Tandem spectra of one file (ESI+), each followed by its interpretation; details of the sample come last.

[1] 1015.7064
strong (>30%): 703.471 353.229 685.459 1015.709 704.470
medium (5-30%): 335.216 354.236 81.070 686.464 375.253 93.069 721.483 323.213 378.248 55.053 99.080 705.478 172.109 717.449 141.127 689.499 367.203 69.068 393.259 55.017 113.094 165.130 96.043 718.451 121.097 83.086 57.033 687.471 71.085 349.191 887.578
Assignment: Best ion formula, uncertain: C57H100NaO13+. Elutes at 3.2 min.
Assigned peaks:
55.017: C3H3O+
55.053: C4H7+
57.033: C3H5O+
71.085: C5H11+
81.070: C6H9+
83.086: C6H11+
99.080: C6H11O+
141.127: C9H17O+
335.216: C18H32NaO4+
687.471: C37H67O11+
887.578: C49H84NaO12+
1015.709: precursor

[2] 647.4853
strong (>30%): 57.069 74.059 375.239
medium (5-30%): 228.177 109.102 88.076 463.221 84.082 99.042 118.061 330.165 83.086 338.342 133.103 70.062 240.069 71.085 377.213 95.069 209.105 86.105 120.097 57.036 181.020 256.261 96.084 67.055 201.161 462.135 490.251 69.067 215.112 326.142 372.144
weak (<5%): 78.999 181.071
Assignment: By mass alone: 109.102 C8H13+, 88.076 C4H10NO+, 84.082 C5H10N+, 83.086 C6H11+, 74.059 C3H8NO+, 71.085 C5H11+, 67.055 C5H7+, 57.069 C4H9+. Often a marker: 84.082 (lysine or pipecolate immonium); isomers are possible. Elutes at 3.2 min.

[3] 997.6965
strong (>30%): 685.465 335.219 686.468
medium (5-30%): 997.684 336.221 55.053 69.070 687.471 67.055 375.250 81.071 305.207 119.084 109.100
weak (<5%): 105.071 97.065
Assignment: Best ion formula, uncertain: C57H98NaO12+. Elutes at 3.2 min.
Assigned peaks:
55.053: C4H7+
67.055: C5H7+
69.070: C5H9+
81.071: C6H9+
97.065: C6H9O+
105.071: C8H9+
109.100: C8H13+
997.684: precursor

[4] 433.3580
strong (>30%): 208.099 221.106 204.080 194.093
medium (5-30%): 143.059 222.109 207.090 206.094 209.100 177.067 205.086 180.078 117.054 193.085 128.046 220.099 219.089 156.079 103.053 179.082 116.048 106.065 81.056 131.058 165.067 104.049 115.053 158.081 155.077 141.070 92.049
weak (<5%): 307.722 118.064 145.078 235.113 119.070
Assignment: Ion C30H45N2+, likely [M+H]+ of C30H44N2; structure open. Elutes at 3.2 min.
Assigned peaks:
92.049: C6H6N+
103.053: C8H7+
104.049: C7H6N+
106.065: C7H8N+
115.053: C9H7+
116.048: C8H6N+
118.064: C8H8N+
141.070: C11H9+
143.059: C9H7N2+
156.079: C11H10N+
204.080: C15H10N+
206.094: C15H12N+
207.090: C14H11N2+
221.106: C15H13N2+

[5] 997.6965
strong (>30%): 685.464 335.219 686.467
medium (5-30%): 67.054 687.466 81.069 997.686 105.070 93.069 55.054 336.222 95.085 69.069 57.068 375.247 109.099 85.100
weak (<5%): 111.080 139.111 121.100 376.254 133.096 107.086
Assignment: Best ion formula, uncertain: C57H98NaO12+. Elutes at 3.2 min.
Assigned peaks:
55.054: C4H7+
67.054: C5H7+
69.069: C5H9+
85.100: C6H13+
93.069: C7H9+
95.085: C7H11+
105.070: C8H9+
107.086: C8H11+
111.080: C7H11O+
139.111: C9H15O+
375.247: C21H36NaO4+
997.686: precursor

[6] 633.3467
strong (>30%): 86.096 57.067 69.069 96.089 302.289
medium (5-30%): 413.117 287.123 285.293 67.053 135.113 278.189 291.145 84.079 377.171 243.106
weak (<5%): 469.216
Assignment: By mass alone: 86.096 C5H12N+, 84.079 C5H10N+, 69.069 C5H9+. Often a marker: 86.096 (leucine or isoleucine immonium); isomers are possible. Elutes at 3.3 min.

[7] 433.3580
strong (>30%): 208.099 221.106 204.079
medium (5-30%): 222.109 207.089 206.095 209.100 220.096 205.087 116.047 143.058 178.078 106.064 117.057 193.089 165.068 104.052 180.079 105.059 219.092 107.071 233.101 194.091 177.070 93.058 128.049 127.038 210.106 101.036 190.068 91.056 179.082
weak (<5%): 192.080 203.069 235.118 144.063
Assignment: Ion C30H45N2+, likely [M+H]+ of C30H44N2; structure open. Elutes at 3.3 min.
Assigned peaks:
106.064: C7H8N+
128.049: C9H6N+
165.068: C13H9+
177.070: C14H9+
180.079: C13H10N+
192.080: C14H10N+
204.079: C15H10N+
206.095: C15H12N+
207.089: C14H11N2+
221.106: C15H13N2+

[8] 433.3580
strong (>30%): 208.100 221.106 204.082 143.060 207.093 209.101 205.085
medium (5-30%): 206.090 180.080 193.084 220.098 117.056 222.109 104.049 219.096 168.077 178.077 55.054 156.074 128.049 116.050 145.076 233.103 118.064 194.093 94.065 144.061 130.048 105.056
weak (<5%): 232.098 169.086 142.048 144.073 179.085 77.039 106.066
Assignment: Ion C30H45N2+, likely [M+H]+ of C30H44N2; structure open. Elutes at 3.3 min.
Assigned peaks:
55.054: C4H7+
77.039: C6H5+
94.065: C6H8N+
104.049: C7H6N+
106.066: C7H8N+
116.050: C8H6N+
118.064: C8H8N+
128.049: C9H6N+
143.060: C9H7N2+
145.076: C9H9N2+
179.085: C14H11+
180.080: C13H10N+
204.082: C15H10N+
207.093: C14H11N2+
221.106: C15H13N2+

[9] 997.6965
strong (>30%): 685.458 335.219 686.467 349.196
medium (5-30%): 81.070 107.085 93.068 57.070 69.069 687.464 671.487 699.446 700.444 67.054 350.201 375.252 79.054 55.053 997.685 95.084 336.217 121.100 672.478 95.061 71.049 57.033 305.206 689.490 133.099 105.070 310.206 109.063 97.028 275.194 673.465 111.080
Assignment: Best ion formula, uncertain: C57H98NaO12+. Elutes at 3.3 min.
Assigned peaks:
55.053: C4H7+
57.033: C3H5O+
57.070: C4H9+
67.054: C5H7+
69.069: C5H9+
71.049: C4H7O+
79.054: C6H7+
81.070: C6H9+
97.028: C5H5O2+
105.070: C8H9+
107.085: C8H11+
111.080: C7H11O+
121.100: C9H13+
305.206: C17H30NaO3+
685.458: C39H66NaO8+
997.685: precursor

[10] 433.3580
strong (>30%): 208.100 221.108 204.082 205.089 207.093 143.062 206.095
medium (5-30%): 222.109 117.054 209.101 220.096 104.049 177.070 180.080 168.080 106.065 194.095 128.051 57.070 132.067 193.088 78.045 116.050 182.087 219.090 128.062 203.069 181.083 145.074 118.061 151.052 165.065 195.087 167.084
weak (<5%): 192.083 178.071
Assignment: Ion C30H45N2+, likely [M+H]+ of C30H44N2; structure open. Elutes at 3.3 min.
Assigned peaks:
57.070: C4H9+
104.049: C7H6N+
106.065: C7H8N+
116.050: C8H6N+
128.051: C9H6N+
151.052: C12H7+
167.084: C13H11+
168.080: C12H10N+
177.070: C14H9+
180.080: C13H10N+
194.095: C14H12N+
206.095: C15H12N+
221.108: C15H13N2+

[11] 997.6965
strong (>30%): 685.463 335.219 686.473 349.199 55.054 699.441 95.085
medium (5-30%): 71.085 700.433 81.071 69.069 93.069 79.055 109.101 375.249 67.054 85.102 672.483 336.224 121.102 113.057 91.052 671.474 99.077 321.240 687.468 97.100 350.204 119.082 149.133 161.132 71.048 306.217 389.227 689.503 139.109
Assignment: Ion C57H98NaO12+, likely [M+Na]+ of C57H98O12; structure open. Likely class: Glycerolipids. Elutes at 3.3 min.
Assigned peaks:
55.054: C4H7+
67.054: C5H7+
69.069: C5H9+
71.048: C4H7O+
71.085: C5H11+
79.055: C6H7+
81.071: C6H9+
85.102: C6H13+
93.069: C7H9+
95.085: C7H11+
97.100: C7H13+
109.101: C8H13+
113.057: C4H10NaO2+
121.102: C9H13+
139.109: C7H16NaO+
149.133: C11H17+
161.132: C12H17+

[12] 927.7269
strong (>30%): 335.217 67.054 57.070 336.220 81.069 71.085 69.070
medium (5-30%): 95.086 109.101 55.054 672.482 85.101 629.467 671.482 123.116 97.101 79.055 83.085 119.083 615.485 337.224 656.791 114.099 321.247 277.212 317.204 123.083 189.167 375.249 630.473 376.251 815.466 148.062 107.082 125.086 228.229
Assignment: Best ion formula, uncertain: C55H100NaO9+. Elutes at 3.3 min.
Assigned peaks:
55.054: C4H7+
57.070: C4H9+
67.054: C5H7+
69.070: C5H9+
71.085: C5H11+
79.055: C6H7+
81.069: C6H9+
83.085: C6H11+
85.101: C6H13+
95.086: C7H11+
97.101: C7H13+
109.101: C8H13+
123.116: C9H15+
277.212: C16H30NaO2+
629.467: C37H66NaO6+
671.482: C39H68NaO7+

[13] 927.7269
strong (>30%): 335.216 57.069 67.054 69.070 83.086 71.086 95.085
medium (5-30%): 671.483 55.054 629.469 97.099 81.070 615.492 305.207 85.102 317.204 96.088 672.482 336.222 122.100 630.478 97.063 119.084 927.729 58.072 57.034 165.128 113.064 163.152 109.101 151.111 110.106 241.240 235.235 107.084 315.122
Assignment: Best ion formula, uncertain: C55H100NaO9+. Elutes at 3.3 min.
Assigned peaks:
55.054: C4H7+
57.034: C3H5O+
57.069: C4H9+
67.054: C5H7+
69.070: C5H9+
71.086: C5H11+
81.070: C6H9+
83.086: C6H11+
85.102: C6H13+
95.085: C7H11+
97.063: C4H10NaO+
97.099: C7H13+
109.101: C8H13+
151.111: C10H15O+
165.128: C11H17O+
305.207: C17H30NaO3+
317.204: C18H30NaO3+
335.216: C18H32NaO4+
671.483: C39H68NaO7+
927.729: precursor

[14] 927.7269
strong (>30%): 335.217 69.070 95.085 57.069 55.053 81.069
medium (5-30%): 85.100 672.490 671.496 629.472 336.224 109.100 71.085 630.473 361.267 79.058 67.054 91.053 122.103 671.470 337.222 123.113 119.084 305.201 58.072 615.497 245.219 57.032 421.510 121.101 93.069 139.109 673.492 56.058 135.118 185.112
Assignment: Best ion formula, uncertain: C55H100NaO9+. Elutes at 3.3 min.
Assigned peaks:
55.053: C4H7+
57.032: C3H5O+
57.069: C4H9+
67.054: C5H7+
69.070: C5H9+
71.085: C5H11+
85.100: C6H13+
93.069: C7H9+
95.085: C7H11+
109.100: C8H13+
121.101: C9H13+
135.118: C10H15+
139.109: C7H16NaO+
185.112: C8H18NaO3+
361.267: C21H38NaO3+

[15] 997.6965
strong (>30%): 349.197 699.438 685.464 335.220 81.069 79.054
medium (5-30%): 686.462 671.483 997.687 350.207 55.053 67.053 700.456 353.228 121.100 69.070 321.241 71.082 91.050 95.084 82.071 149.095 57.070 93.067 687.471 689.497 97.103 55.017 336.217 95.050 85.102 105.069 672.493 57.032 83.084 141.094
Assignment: Best ion formula, uncertain: C57H98NaO12+. A better scan would help confirm this. Elutes at 3.3 min.
Assigned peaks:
55.053: C4H7+
57.032: C3H5O+
57.070: C4H9+
67.053: C5H7+
69.070: C5H9+
79.054: C6H7+
83.084: C6H11+
85.102: C6H13+
95.050: C6H7O+
997.687: precursor

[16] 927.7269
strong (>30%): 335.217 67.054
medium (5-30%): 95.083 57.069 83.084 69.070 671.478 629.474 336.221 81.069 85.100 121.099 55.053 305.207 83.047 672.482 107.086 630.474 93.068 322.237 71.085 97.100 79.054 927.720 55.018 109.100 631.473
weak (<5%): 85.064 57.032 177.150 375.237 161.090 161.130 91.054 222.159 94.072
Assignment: Best ion formula, uncertain: C55H100NaO9+. Elutes at 3.3 min.
Assigned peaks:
55.018: C3H3O+
55.053: C4H7+
57.032: C3H5O+
57.069: C4H9+
67.054: C5H7+
69.070: C5H9+
71.085: C5H11+
79.054: C6H7+
83.047: C3H8NaO+
83.084: C6H11+
85.064: C5H9O+
85.100: C6H13+
91.054: C7H7+
97.100: C7H13+
107.086: C8H11+
335.217: C18H32NaO4+
671.478: C39H68NaO7+
927.720: precursor

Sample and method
Sample origin: Antarctic bacteria
MS platform: Agilent QTOF
Preparation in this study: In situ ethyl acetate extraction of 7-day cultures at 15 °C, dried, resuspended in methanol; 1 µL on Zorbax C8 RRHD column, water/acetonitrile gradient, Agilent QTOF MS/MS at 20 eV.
Medium: CGA
Project: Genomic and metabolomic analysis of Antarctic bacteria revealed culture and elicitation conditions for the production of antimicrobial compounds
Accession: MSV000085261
